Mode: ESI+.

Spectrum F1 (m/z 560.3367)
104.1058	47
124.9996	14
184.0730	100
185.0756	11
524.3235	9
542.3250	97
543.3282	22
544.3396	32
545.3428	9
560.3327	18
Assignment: Probably LPC 20:4;O, C28H50NO8P, as [M+H]+. It comes off at 6.0 min.

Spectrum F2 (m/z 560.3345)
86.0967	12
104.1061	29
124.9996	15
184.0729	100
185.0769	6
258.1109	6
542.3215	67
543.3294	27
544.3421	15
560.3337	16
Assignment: Probably LPC 20:4;O, C28H50NO8P, as [M+H]+. (p = 0.79). It comes off at 6.0 min.
Peak assignments: 86.0967: C5H12N+; 104.1061: C5H14NO+; 124.9996: C2H6O4P+; 184.0729: C5H15NO4P+; 258.1109: C15H16NO3+; 542.3215: C28H49NO7P+; 543.3294: C28H50NO7P+•; 560.3337: precursor

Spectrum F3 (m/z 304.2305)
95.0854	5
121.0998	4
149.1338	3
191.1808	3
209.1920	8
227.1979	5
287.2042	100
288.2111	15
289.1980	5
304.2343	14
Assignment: Best ion formula, uncertain: C16H34NO2S+. This scan alone may not settle the call. It comes off at 6.0 min.

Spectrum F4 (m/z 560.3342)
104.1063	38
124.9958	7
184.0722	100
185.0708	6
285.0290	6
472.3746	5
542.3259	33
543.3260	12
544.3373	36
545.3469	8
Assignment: Ion C28H51NO8P+, likely [M+H]+ of C28H50NO8P; structure open. Class: Glycerophospholipids. (p = 0.92). It comes off at 6.0 min.
Peak assignments: 104.1063: C5H14NO+; 184.0722: C5H15NO4P+

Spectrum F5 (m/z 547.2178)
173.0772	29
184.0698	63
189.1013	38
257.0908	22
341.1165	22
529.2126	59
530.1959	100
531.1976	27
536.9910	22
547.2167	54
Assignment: No confident match or formula. It comes off at 6.0 min.

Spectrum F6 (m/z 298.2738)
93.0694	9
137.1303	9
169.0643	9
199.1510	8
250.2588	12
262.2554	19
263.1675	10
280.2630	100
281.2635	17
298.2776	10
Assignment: Ion C18H36NO2+, likely [M+H]+ of C18H35NO2; structure open. (p = 0.77). It comes off at 6.1 min.
Peak assignments: 93.0694: C7H9+; 280.2630: C18H34NO+
Candidates for C18H35NO2 [M+H]+, with the chance of each: Cassine, CC(=O)CCCCCCCCCCC1CCC(O)C(C)N1 0.14; none of these 0.86

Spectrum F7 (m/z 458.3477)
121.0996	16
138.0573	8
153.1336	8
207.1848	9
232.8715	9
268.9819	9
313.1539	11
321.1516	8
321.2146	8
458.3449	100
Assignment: Best ion formula, uncertain: C25H48NO6+. This scan alone may not settle the call. It comes off at 6.1 min.

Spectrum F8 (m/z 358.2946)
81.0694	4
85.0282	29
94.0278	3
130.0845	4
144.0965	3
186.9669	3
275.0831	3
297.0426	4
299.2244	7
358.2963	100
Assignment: Low-mass fragments fit 85.0282 C4H5O2+, 81.0694 C6H9+. It comes off at 6.1 min.

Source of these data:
Species: Homo sapiens
MS platform: maXis 4G
Study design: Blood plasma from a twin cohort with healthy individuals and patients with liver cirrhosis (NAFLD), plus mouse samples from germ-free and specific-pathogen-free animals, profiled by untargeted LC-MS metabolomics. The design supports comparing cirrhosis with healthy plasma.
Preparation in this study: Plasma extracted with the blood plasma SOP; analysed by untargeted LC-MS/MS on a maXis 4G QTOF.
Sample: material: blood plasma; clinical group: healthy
Dataset: Nobel twin study blood plasma
Tags: blood, serum, twins, NAFLD, Cirrhosis
